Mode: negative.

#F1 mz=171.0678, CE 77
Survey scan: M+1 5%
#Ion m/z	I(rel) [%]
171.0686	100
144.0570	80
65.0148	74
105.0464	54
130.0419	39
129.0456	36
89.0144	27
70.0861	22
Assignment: Likely formula C9H8N4 ([M-H]-, ion C9H7N4-). This scan alone may not settle the call. (p = 0.83). It comes off at 19.3 min.
Fragment ions: m/z 65.0148 C3HN2-; m/z 105.0464 C6H5N2- loss of C3H2N2; m/z 129.0456 C8H5N2- loss of CH2N2; m/z 130.0419 C7H4N3- loss of C2H3N; m/z 144.0570 C8H6N3- loss of HCN; m/z 171.0686 precursor
Structure candidates for C9H8N4 [M-H]-, most likely first: 0.19 pentane-1,1,5,5-tetracarbonitrile, N#CC(C#N)CCCC(C#N)C#N; 0.05 2-ethylpropane-1,1,3,3-tetracarbonitrile, CCC(C(C#N)C#N)C(C#N)C#N; 0.76 something else

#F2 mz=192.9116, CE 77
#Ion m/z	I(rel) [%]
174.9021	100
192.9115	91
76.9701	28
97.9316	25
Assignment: Reads as inorganic or metal-containing ion. This scan alone may not settle the call. (p = 0.78). It comes off at 19.3 min.

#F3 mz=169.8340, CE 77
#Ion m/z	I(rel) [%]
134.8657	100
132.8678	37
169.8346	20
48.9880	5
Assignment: Reads as inorganic or metal-containing ion. This scan alone may not settle the call. (p = 0.78). It comes off at 19.3 min.

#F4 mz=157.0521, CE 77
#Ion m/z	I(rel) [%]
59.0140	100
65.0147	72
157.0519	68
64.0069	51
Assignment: Likely formula C8H6N4 ([M-H]-, ion C8H5N4-). This scan alone may not settle the call. (p = 0.83) The spectrum may be mixed. It comes off at 19.3 min.
Fragment ions: m/z 64.0069 C3N2-•; m/z 65.0147 C3HN2- loss of C5H4N2; m/z 157.0519 precursor
Structure candidates for C8H6N4 [M-H]-, most likely first: 0.30 5,6-dimethylpyrazine-2,3-dicarbonitrile, Cc1nc(C#N)c(C#N)nc1C; 0.70 something else

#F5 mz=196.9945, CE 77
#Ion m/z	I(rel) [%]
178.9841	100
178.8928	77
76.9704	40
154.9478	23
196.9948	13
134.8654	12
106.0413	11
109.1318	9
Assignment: Reads as inorganic or metal-containing ion. (p = 0.80) The spectrum may be mixed. It comes off at 19.3 min.

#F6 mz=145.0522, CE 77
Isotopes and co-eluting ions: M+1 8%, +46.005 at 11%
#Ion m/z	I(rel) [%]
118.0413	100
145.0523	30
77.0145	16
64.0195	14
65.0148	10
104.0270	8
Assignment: Likely formula C7H6N4 ([M-H]-, ion C7H5N4-). This scan alone may not settle the call. (p = 0.86). It comes off at 19.3 min.
Fragment ions: m/z 64.0195 C4H2N- loss of C3H3N3; m/z 65.0148 C3HN2- loss of C4H4N2; m/z 77.0145 C4HN2- loss of C3H4N2; m/z 118.0413 C6H4N3- loss of HCN; m/z 145.0523 precursor

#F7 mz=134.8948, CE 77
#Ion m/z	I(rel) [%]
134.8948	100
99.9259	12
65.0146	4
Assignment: Reads as inorganic or metal-containing ion. This scan alone may not settle the call. (p = 0.78) The spectrum may be mixed. It comes off at 19.3 min.

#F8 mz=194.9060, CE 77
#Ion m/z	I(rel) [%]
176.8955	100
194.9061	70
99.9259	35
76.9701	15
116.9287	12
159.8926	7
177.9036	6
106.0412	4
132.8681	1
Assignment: Reads as inorganic or metal-containing ion. (p = 0.80). It comes off at 19.4 min.

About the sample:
Species: Escherichia coli
Acquired on: Thermo Orbitrap Exploris 240
Time: 4 h
Material: bacterial cell pellet
Treatment: untreated growth control
Strain: clinical isolate
Dataset: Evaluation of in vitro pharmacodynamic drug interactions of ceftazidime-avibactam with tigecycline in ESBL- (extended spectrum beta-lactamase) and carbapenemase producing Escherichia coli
